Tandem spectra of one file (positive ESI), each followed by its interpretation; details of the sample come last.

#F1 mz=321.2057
95.0858 <8%> [C7H11+]; 121.1012 <19%>; 147.1167 <11%>; 171.1166 <12%>; 173.1323 <100%>; 174.1358 <14%>; 203.0857 <8%>; 231.0800 <13%>; 241.1949 <8%> [C18H25+]; 248.0830 <9%>; 257.1896 <21%> [C18H25O+]; 259.0749 <9%>; 259.2053 <32%> [C18H27O+]; 263.1062 <18%>; 276.0775 <10%>; 291.1010 <53%>; 292.1064 <17%>; 308.1035 <12%>
Assignment: Likely formula C19H28O4 ([M+H]+, ion C19H29O4+). Retention 6.9 min.

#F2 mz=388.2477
74.0970 <40%> [C4H12N+]; 107.0858 <10%> [C8H11+]; 121.1015 <15%>; 147.0803 <10%> [C10H11O+]; 161.0959 <12%> [C11H13O+]; 175.1117 <7%> [C12H15O+]; 187.1115 <27%> [C13H15O+]; 195.1164 <9%> [C15H15+]; 213.1267 <8%> [C15H17O+]; 241.1945 <9%> [C18H25+]; 251.1790 <43%> [C19H23+]; 252.1832 <10%>; 254.1662 <17%> [C18H22O+•]; 269.1896 <73%> [C19H25O+]; 270.1929 <17%>; 283.1693 <15%> [C19H23O2+]; 329.2105 <100%> [C21H29O3+]; 330.2135 <30%>
Assignment: Best ion formula, uncertain: C23H34NO4+. Retention 6.7 min.

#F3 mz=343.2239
74.0969 <9%>; 81.0703 <5%> [C6H9+]; 93.0702 <4%> [C7H9+]; 95.0858 <7%> [C7H11+]; 107.0856 <6%> [C8H11+]; 109.1015 <8%> [C8H13+]; 121.1014 <5%>; 123.0806 <8%> [C8H11O+]; 131.0855 <5%>; 133.1011 <4%>; 135.0804 <5%> [C9H11O+]; 145.1013 <4%>; 147.1167 <7%>; 149.0962 <5%>; 177.1642 <4%> [C13H21+]; 203.1066 <11%> [C13H15O2+]; 205.1587 <12%> [C14H21O+]; 343.2245 <100%> [C20H32NaO3+ precursor]
Assignment: Likely formula C20H32O3 ([M+Na]+, ion C20H32NaO3+). This ion alone may not settle the call. Retention 7.1 min.

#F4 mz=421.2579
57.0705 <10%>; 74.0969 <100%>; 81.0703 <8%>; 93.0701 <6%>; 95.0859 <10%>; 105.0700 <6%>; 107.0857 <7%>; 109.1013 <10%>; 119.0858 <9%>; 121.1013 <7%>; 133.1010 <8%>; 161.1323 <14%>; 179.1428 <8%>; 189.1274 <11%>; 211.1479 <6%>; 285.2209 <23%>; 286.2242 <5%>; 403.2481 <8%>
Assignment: Ion formula C24H37O6+; adduct and structure open. This ion alone may not settle the call. Some main peaks are unassigned, so the spectrum may be mixed. Retention 7.2 min.

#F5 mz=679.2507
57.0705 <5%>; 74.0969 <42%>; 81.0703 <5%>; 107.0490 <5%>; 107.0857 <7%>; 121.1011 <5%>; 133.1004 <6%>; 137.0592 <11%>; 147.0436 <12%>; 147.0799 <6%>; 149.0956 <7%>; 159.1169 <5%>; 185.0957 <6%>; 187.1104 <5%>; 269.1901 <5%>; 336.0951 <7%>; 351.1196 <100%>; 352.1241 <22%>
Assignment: Low-mass fragments fit 107.0857 C8H11+, 107.0490 C7H7O+. Retention 7.2 min.

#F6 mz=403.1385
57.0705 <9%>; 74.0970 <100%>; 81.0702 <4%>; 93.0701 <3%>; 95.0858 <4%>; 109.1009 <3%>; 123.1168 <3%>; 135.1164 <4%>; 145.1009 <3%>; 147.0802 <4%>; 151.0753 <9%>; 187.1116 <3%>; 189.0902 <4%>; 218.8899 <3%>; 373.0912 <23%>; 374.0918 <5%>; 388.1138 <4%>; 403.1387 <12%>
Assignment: Best ion formula, uncertain: C21H23O8+. This spectrum alone may not be enough to confirm it. Some main peaks are unassigned, so the spectrum may be mixed. Retention 6.7 min.

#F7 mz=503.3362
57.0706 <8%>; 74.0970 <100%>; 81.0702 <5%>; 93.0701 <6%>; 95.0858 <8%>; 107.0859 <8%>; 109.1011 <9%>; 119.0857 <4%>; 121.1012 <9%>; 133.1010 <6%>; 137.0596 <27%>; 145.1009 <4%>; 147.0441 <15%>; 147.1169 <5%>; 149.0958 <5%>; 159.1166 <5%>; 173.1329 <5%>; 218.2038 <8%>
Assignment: Ion formula C30H47O6+; adduct and structure open. Some main peaks are unassigned, so the spectrum may be mixed. Retention 7.3 min.

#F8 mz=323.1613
74.0969 <20%>; 81.0702 <11%> [C6H9+]; 93.0701 <9%> [C7H9+]; 95.0860 <12%> [C7H11+]; 107.0859 <11%> [C8H11+]; 109.1012 <8%> [C8H13+]; 119.0853 <9%> [C9H11+]; 121.1012 <10%>; 133.1007 <9%>; 137.0598 <15%> [C8H9O2+]; 157.1010 <8%> [C12H13+]; 171.1165 <9%>; 218.9783 <11%>; 253.0491 <15%>; 263.1067 <8%>; 267.1378 <10%> [C18H19O2+]; 291.1010 <13%>; 323.1613 <100%> [C19H24NaO3+ precursor]
Assignment: Ion formula C19H24NaO3+; adduct and structure open. This ion alone may not settle the call. Retention 7.1 min.

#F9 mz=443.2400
57.0707 <6%> [C4H9+]; 74.0970 <63%>; 81.0703 <9%> [C6H9+]; 93.0701 <5%> [C7H9+]; 95.0859 <9%> [C7H11+]; 107.0496 <7%> [C7H7O+]; 107.0860 <10%> [C8H11+]; 109.1014 <10%> [C8H13+]; 119.0854 <6%> [C9H11+]; 121.1012 <7%>; 133.1021 <7%>; 135.1168 <6%>; 145.1007 <5%>; 147.1164 <5%>; 159.1164 <5%>; 218.0141 <6%>; 343.2240 <6%> [C20H32NaO3+]; 443.2396 <100%> [C24H36NaO6+ precursor]
Assignment: Best ion formula, uncertain: C24H36NaO6+. Retention 7.2 min.

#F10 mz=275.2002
79.0547 <38%> [C6H7+]; 81.0703 <83%> [C6H9+]; 93.0702 <63%> [C7H9+]; 95.0859 <89%> [C7H11+]; 105.0701 <63%> [C8H9+]; 107.0493 <46%> [C7H7O+]; 107.0858 <66%> [C8H11+]; 109.1013 <67%> [C8H13+]; 119.0856 <60%> [C9H11+]; 121.1013 <67%>; 123.0807 <40%> [C8H11O+]; 133.1013 <63%>; 147.0805 <46%> [C10H11O+]; 147.1170 <46%>; 159.1165 <41%>; 173.1324 <40%>; 258.0494 <100%>; 275.2000 <85%> [C18H27O2+ precursor]
Assignment: Ion formula C18H27O2+; adduct and structure open. Retention 7.2 min.

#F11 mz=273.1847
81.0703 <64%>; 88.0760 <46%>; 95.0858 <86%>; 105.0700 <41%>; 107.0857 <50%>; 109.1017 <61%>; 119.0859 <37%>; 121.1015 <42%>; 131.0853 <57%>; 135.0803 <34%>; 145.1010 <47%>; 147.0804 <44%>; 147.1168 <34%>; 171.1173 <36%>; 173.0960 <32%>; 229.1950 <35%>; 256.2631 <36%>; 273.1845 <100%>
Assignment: Neutral losses: CO2 to 229.1950. Low-mass fragments fit 135.0803 C9H11O+, 119.0859 C9H11+, 107.0857 C8H11+, 105.0700 C8H9+, 95.0858 C7H11+, 81.0703 C6H9+. Retention 6.7 min.

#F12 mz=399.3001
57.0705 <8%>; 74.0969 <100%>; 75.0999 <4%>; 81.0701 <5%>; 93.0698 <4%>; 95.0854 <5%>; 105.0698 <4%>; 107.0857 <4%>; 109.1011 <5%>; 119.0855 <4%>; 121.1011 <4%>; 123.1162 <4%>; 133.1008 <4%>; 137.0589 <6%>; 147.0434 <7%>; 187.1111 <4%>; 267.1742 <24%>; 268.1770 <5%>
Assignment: Low-mass fragments fit 95.0854 C7H11+, 81.0701 C6H9+. Retention 6.8 min.

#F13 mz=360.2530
60.0450 <100%> [C2H6NO+]; 74.0969 <55%> [C4H12N+]; 81.0702 <14%> [C6H9+]; 93.0704 <12%> [C7H9+]; 95.0857 <16%> [C7H11+]; 107.0855 <16%> [C8H11+]; 109.1013 <27%> [C8H13+]; 119.0858 <12%> [C9H11+]; 121.1014 <13%>; 123.1165 <16%> [C9H15+]; 131.0857 <13%>; 133.1011 <54%>; 135.1168 <12%>; 147.1169 <19%>; 159.1167 <18%>; 173.1324 <66%>; 255.2113 <20%> [C19H27+]; 301.2149 <35%>
Assignment: Likely formula C22H33NO3 ([M+H]+, ion C22H34NO3+). Retention 7.0 min.

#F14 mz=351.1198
67.0548 <16%> [C5H7+]; 74.0969 <48%>; 81.0703 <26%> [C6H9+]; 95.0859 <15%> [C7H11+]; 107.0857 <16%> [C8H11+]; 109.1013 <35%> [C8H13+]; 123.1167 <17%> [C9H15+]; 149.0959 <100%>; 151.0752 <18%> [C9H11O2+]; 177.0908 <19%> [C11H13O2+]; 189.1270 <21%> [C13H17O+]; 191.1063 <19%> [C12H15O2+]; 205.0848 <20%>; 271.2051 <86%>; 272.2083 <17%>; 315.1950 <18%>; 333.2056 <29%>; 351.1193 <41%> [C19H20NaO5+ precursor]
Assignment: Likely formula C19H20O5 ([M+Na]+, ion C19H20NaO5+). This ion alone may not settle the call. Retention 7.1 min.

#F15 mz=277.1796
67.0549 <38%> [C5H7+]; 69.0705 <55%> [C5H9+]; 79.0548 <35%> [C6H7+]; 81.0704 <86%> [C6H9+]; 93.0702 <73%> [C7H9+]; 95.0859 <63%> [C7H11+]; 97.0652 <36%> [C6H9O+]; 105.0703 <35%> [C8H9+]; 107.0858 <51%> [C8H11+]; 109.1013 <38%> [C8H13+]; 119.0859 <36%> [C9H11+]; 121.1013 <52%>; 123.0803 <32%> [C8H11O+]; 123.1170 <47%> [C9H15+]; 133.1010 <33%>; 147.0809 <33%> [C10H11O+]; 147.1163 <31%>; 277.1788 <100%> [C17H25O3+ precursor]
Assignment: Ion formula C17H25O3+; adduct and structure open. A better scan would help confirm this. Retention 6.7 min.

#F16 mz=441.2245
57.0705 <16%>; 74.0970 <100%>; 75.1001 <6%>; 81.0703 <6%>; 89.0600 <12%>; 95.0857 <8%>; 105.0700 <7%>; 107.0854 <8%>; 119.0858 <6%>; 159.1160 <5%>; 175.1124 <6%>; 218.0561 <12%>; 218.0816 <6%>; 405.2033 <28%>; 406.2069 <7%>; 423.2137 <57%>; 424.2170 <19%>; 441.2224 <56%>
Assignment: Best ion formula, uncertain: C24H34NaO6+. A better scan would help confirm this. Retention 6.7 min.

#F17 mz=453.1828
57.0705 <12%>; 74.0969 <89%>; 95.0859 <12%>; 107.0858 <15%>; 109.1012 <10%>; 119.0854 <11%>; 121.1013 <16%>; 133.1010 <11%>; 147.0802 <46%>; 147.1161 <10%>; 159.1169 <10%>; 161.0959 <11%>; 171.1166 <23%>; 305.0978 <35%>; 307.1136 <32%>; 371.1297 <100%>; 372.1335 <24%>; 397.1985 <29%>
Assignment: Low-mass fragments fit 161.0959 C11H13O+, 147.0802 C10H11O+, 119.0854 C9H11+, 109.1012 C8H13+, 107.0858 C8H11+, 95.0859 C7H11+, 74.0969 C4H12N+. Retention 7.2 min.

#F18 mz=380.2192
57.0705 <11%> [C4H9+]; 74.0970 <100%> [C4H12N+]; 81.0704 <4%> [C6H9+]; 93.0702 <5%> [C7H9+]; 95.0495 <4%> [C6H7O+]; 95.0858 <7%> [C7H11+]; 107.0859 <9%> [C8H11+]; 109.1015 <6%> [C8H13+]; 119.0858 <5%> [C9H11+]; 121.1012 <5%>; 123.1168 <5%> [C9H15+]; 145.1009 <5%>; 159.1169 <6%>; 167.1067 <4%> [C10H15O2+]; 191.1787 <5%> [C14H23+]; 217.9569 <10%>; 341.2073 <5%>; 380.2195 <65%> [C22H31NNaO3+ precursor]
Assignment: Best ion formula, uncertain: C22H31NNaO3+. This ion alone may not settle the call. Retention 6.9 min.

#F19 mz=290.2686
56.0502 <14%> [C3H6N+]; 69.0706 <13%> [C5H9+]; 74.0605 <15%> [C3H8NO+]; 81.0704 <16%> [C6H9+]; 88.0761 <22%> [C4H10NO+]; 93.0703 <15%> [C7H9+]; 95.0859 <20%> [C7H11+]; 107.0857 <20%> [C8H11+]; 109.1012 <18%> [C8H13+]; 119.0854 <12%> [C9H11+]; 121.1014 <18%>; 122.0810 <14%> [C4H12NO3+]; 133.1007 <12%>; 135.0802 <11%>; 242.2476 <67%> [C15H32NO+]; 243.2507 <12%>; 245.1529 <14%>; 290.2685 <100%> [C16H36NO3+ precursor]
Assignment: Best ion formula, uncertain: C16H36NO3+. Retention 7.1 min.
Candidates for C16H32O3 [M+NH4]+, with the chance of each: 16-hydroxypalmitic acid, O=C(O)CCCCCCCCCCCCCCCO 10%; hydroxyhexadecanoate, CCCCCCCCCCCCCCC(O)C(=O)O 3%; none of these 87%

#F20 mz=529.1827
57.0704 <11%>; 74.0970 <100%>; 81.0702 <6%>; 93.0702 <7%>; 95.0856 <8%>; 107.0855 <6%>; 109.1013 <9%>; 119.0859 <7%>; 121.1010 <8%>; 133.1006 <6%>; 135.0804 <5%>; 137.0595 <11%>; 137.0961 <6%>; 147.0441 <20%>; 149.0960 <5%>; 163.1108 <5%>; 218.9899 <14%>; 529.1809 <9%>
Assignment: Ion formula C29H30NaO8+; adduct and structure open. This ion alone may not settle the call. Some main peaks are unassigned, so the spectrum may be mixed. Retention 6.8 min.

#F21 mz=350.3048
57.0705 <8%> [C4H9+]; 74.0969 <100%> [C4H12N+]; 75.1002 <5%>; 81.0704 <5%> [C6H9+]; 95.0858 <5%> [C7H11+]; 107.0857 <5%> [C8H11+]; 109.1013 <8%> [C8H13+]; 121.1013 <3%>; 123.1170 <4%>; 133.1011 <3%>; 149.0959 <25%>; 189.1271 <5%> [C13H17O+]; 195.1005 <4%>; 201.1632 <4%>; 253.1949 <4%>; 271.2051 <19%>; 272.2088 <4%>; 333.2066 <3%>
Assignment: Best ion formula, uncertain: C22H40NO2+. Retention 7.1 min.
Candidates for C22H36O2 [M+NH4]+, with the chance of each: Ganaxolone, CC(=O)C1CCC2C3CCC4CC(C)(O)CCC4(C)C3CCC12C 23%; none of these 77%

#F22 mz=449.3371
57.0706 <9%> [C4H9+]; 60.0451 <14%> [C2H6NO+]; 74.0970 <100%> [C4H12N+]; 95.0860 <7%> [C7H11+]; 102.0556 <5%> [C4H8NO2+]; 109.1012 <4%> [C8H13+]; 133.1010 <5%>; 147.1161 <4%>; 189.1271 <5%> [C13H17O+]; 213.1626 <4%>; 225.1631 <4%>; 229.1949 <16%> [C17H25+]; 253.1945 <5%>; 271.2052 <34%> [C19H27O+]; 272.2083 <6%>; 299.2007 <13%>; 317.2116 <5%> [C20H29O3+]; 376.2494 <8%> [C22H34NO4+]
Assignment: Best ion formula, uncertain: C26H45N2O4+. This ion alone may not settle the call. Retention 6.7 min.

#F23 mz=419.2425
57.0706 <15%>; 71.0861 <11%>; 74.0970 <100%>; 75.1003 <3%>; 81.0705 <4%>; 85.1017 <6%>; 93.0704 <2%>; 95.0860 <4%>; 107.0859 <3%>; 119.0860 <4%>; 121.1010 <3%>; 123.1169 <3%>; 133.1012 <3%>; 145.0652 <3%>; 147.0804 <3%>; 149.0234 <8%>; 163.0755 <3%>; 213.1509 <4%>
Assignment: Likely formula C24H34O6 ([M+H]+, ion C24H35O6+). Some main peaks are unassigned, so the spectrum may be mixed. Retention 6.7 min.

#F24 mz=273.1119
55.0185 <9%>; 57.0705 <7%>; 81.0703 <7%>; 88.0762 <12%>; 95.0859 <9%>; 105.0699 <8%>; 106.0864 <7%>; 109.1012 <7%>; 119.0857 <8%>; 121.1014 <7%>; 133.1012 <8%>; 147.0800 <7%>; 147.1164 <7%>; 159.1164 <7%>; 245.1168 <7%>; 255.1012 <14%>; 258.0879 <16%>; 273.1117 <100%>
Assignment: Neutral losses: H2O to 255.1012, CO to 245.1168. Low-mass fragments fit 119.0857 C9H11+, 109.1012 C8H13+, 106.0864 C4H12NO2+, 105.0699 C8H9+, 95.0859 C7H11+, 88.0762 C4H10NO+, 81.0703 C6H9+. Retention 7.1 min.

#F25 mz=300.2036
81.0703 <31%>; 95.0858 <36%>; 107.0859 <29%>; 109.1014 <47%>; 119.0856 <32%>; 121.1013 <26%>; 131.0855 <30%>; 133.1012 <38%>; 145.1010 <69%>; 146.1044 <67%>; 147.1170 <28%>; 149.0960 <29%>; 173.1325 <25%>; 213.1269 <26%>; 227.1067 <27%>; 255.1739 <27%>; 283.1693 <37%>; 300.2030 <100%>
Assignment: Ion formula C20H27O2+; adduct and structure open. The selected precursor is its M+1 isotope peak. Retention 7.3 min.

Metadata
Source given for the study: environmental samples
Mass spectrometer: Q Exactive HF
Preparation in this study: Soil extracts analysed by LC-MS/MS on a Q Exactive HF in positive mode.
Setting: forest
Method: positive mode LC-MS/MS, Q Exactive HF
Material: forest soil
Data set: Tuebingen Forest Soil Meta-Metabolome
Accession: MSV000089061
